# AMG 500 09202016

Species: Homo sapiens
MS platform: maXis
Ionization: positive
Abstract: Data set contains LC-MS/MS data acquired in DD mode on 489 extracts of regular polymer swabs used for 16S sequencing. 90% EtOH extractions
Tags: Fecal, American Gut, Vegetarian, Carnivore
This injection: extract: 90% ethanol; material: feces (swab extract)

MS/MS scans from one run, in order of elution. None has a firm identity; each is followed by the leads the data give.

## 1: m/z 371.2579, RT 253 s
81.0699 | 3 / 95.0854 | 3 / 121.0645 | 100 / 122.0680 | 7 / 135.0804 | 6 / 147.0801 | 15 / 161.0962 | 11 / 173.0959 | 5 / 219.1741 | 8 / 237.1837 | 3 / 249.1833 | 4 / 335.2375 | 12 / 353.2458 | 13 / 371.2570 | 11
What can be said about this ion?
[M+H]+ of C24H34O3; best candidate, uncertain: 3-Oxochola-1,4-dien-24-oic Acid, CC(CCC(=O)O)C1CCC2C3CCC4=CC(=O)C=CC4(C)C3CCC12C.
Chance of each structure for C24H34O3 [M+H]+: 3-Oxochola-1,4-dien-24-oic Acid, CC(CCC(=O)O)C1CCC2C3CCC4=CC(=O)C=CC4(C)C3CCC12C (0.63); something else (0.37)
Assigned peaks: 121.0645 C8H9O+; 135.0804 C9H11O+; 147.0801 C10H11O+; 161.0962 C11H13O+; 173.0959 C12H13O+; 219.1741 C15H23O+; 335.2375 C24H31O+ loss of 2 H2O; 371.2570 precursor

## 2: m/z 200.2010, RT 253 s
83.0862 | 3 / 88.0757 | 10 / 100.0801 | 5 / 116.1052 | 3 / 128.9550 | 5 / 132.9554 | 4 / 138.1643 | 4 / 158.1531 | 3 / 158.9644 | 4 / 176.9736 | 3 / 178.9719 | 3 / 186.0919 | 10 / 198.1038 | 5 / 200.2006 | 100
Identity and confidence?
Ion C12H26NO+, likely [M+H]+ of C12H25NO; structure open.

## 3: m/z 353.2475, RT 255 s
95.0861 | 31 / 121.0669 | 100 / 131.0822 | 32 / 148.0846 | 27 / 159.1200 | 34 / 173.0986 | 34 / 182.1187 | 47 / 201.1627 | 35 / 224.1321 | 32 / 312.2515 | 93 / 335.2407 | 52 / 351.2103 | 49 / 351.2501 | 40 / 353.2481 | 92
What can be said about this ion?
Best ion formula, uncertain: C24H33O2+. Much of the strong signal is not assigned to this ion.

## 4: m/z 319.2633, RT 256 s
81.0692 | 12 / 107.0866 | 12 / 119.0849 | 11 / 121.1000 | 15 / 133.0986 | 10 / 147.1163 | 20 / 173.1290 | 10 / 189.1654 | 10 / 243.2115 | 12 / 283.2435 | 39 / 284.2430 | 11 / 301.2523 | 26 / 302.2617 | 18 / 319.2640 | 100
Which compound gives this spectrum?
Composition C21H35O2+; not identified further.

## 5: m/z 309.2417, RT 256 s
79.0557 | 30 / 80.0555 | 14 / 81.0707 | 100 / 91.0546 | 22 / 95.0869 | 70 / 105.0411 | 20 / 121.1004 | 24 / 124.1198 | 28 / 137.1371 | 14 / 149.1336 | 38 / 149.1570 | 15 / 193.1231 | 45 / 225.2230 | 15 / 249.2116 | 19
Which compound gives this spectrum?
Composition C19H33O3+; not identified further.

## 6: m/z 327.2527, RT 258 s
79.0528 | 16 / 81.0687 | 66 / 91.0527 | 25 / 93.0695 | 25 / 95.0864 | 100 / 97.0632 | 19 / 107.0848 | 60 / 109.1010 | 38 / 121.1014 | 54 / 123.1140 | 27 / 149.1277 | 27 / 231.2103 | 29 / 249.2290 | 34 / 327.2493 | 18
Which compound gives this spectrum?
Composition C19H35O4+; not identified further.

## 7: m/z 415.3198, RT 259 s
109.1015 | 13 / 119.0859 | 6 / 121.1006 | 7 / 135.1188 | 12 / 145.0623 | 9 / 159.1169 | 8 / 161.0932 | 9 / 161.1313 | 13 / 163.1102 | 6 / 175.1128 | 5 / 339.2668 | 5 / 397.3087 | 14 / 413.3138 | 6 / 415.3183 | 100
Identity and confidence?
Composition C27H43O3+; not identified further.

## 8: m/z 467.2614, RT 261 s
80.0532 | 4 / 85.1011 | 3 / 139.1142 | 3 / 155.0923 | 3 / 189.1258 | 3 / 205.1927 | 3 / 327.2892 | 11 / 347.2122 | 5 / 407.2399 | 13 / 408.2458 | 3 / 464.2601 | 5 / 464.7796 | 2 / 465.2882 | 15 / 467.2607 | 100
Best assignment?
Best ion formula, uncertain: C23H40NaO8+.
